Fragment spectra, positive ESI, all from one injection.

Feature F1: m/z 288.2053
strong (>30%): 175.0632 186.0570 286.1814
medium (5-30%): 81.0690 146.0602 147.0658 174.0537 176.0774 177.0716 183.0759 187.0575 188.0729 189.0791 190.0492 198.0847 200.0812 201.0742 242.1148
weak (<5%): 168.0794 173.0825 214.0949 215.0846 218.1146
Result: Likely calcium adduct ion: CaC17H30N+. Estimated probability 0.56. RT = 5.7 min

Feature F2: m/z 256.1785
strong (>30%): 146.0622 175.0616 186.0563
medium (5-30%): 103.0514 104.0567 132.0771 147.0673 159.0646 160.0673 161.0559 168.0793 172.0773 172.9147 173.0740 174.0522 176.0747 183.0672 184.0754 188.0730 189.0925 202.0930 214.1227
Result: Likely calcium adduct ion: CaC12H28N2O+. Estimated probability 0.80. RT = 4.2 min

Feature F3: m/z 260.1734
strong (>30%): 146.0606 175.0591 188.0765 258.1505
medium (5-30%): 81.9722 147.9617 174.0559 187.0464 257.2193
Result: Likely calcium adduct ion: CaC15H26N+. A better scan would help confirm this. Estimated probability 0.76. RT = 6.6 min

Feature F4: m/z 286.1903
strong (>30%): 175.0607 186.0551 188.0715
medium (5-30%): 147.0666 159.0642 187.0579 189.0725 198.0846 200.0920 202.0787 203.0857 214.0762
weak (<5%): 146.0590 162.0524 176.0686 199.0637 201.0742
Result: Likely calcium adduct ion: CaC15H29NNa+. Estimated probability 0.79. RT = 5.8 min

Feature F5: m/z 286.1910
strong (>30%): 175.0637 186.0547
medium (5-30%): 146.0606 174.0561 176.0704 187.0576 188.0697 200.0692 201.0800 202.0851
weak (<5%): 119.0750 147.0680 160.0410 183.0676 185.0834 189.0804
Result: Likely calcium adduct ion: CaC15H29NNa+. Estimated probability 0.79. RT = 5.1 min

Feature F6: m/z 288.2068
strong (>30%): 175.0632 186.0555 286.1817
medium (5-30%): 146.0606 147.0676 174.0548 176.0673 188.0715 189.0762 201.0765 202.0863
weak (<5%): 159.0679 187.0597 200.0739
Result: Likely calcium adduct ion: CaC17H30N+. Estimated probability 0.56. RT = 4.7 min

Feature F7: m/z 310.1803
strong (>30%): 70.0661 [C4H8N+] 147.1115 [C6H15N2O2+] 217.1367 244.1643 [C11H22N3O3+ (C4H2O lost)]
medium (5-30%): 84.0821 [C5H10N+] 98.0597 [C5H8NO+] 104.0525 120.0799 [C8H10N+] 121.0860 125.0740 129.1021 [C6H13N2O+] 130.0869 [C6H12NO2+] 166.0933 199.1350 203.1223 209.1290 [C11H17N2O2+] 218.1301 226.1505 228.1390 245.1571 300.1715
weak (<5%): 86.0969 [C5H12N+] 99.0912 [C5H11N2+] 126.0525 144.0800 [C10H10N+] 154.1028 227.1292 [C12H19O4+ (C3H5N3 lost)] 233.1143
Result: Ion formula probably C15H24N3O4+. The call may need more than this one scan. Estimated probability 0.61. RT = 2.5 min.
Ranked candidates for C15H23N3O4 [M+H]+: Pro-Pro-Pro, O=C(O)C1CCCN1C(=O)C1CCCN1C(=O)C1CCCN1, p=35% | not listed, p=65%

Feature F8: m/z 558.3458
strong (>30%): 263.1399 360.1918 [C19H26N3O4+]
medium (5-30%): 199.1452 [C10H19N2O2+] 241.0844 264.1431 361.2000
weak (<5%): 183.1535 203.1039 211.1486 [C16H19+] 213.1260 217.1085 245.1153 302.9452 337.2122 342.1815
Result: Ion formula probably C28H44N7O5+. Another ion of the same compound would help confirm this. Estimated probability 0.53. RT = 2.7 min

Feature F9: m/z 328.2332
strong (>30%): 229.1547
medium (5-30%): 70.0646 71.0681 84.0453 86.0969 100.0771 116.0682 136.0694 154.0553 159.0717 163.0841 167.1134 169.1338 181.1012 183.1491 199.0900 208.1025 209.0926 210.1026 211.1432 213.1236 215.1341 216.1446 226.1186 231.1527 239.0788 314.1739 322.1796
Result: Ion formula probably C14H34NO7+. The call may need more than this one scan. Some main peaks are unassigned, so the spectrum may be mixed. RT = 2.2 min

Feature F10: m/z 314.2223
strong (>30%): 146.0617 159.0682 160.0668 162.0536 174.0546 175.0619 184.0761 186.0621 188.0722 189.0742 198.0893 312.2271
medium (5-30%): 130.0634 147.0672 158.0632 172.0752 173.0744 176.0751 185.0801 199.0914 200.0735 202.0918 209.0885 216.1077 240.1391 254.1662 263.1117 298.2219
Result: Likely magnesium adduct ion: MgC16H31N2ONa+. Estimated probability 0.61. RT = 5.1 min

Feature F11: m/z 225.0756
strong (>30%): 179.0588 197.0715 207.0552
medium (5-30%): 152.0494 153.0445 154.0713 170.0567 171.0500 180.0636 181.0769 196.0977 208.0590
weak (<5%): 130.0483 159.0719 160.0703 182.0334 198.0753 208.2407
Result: Ion formula probably C12H9N4O+. RT = 3.0 min

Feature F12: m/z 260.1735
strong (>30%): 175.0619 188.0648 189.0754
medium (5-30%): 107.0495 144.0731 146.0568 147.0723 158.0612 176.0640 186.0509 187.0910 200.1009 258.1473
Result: Likely calcium adduct ion: CaC15H26N+. A better scan would help confirm this. Estimated probability 0.70. RT = 5.6 min

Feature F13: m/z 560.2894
strong (>30%): 245.1142 [C10H17N2O5+]
medium (5-30%): 120.0808 [C8H10N+] 141.1037 [C7H13N2O+] 169.0955 170.1007 217.1324 [C13H17N2O+] 246.1181 316.1658 392.1822
weak (<5%): 70.0713 142.1037 148.0582 156.9888 183.1447 218.1414 298.1549 [C17H20N3O2+] 413.2199 489.2278
Result: Ion formula probably C24H42N5O10+. A better scan would help confirm this. Estimated probability 0.72. RT = 2.3 min.
Ranked candidates for C24H41N5O10 [M+H]+: CCC(C)C(NC(=O)C(CCC(=O)O)NC(=O)C(N)C(C)O)C(=O)N1CCCC1C(=O)NC(C(=O)O)C(C)O (in silico), p=8% | CC(C)CC(NC(=O)C(CCC(=O)O)NC(=O)C(N)C(C)O)C(=O)N1CCCC1C(=O)NC(C(=O)O)C(C)O (in silico), p=5% | not listed, p=87%

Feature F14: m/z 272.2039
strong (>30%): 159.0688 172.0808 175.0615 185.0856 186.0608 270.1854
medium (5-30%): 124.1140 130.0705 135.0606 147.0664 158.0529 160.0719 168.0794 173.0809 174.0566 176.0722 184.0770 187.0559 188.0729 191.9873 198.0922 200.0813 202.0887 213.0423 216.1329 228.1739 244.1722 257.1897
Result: Ion formula probably C18H26NO+. A better scan would help confirm this. RT = 4.6 min

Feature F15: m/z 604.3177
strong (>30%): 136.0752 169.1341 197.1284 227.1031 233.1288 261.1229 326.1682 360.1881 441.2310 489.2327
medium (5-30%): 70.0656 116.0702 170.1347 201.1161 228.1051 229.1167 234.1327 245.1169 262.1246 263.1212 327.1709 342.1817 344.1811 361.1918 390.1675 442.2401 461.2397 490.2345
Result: Likely CC(C)C(N)C(=O)N1CCCC1C(=O)NC(Cc1ccc(O)cc1)C(=O)N1CCCC1C(=O)NC(CCC(N)=O)C(=O)O or a close isomer (C29H42N6O8, [M+H]+). What was isolated is the M+1 isotope of that ion. Estimated probability 0.71. RT = 2.3 min

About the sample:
Organism: Pseudomonas aeruginosa
Instrument: microTOF LC
Preparation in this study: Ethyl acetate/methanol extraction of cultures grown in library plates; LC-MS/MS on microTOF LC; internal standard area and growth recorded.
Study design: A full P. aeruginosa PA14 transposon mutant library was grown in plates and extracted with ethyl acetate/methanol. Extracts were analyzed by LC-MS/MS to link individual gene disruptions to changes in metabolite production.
Extract: ethyl acetate/methanol
Genotype: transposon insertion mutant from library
Strain: PA14
Dataset: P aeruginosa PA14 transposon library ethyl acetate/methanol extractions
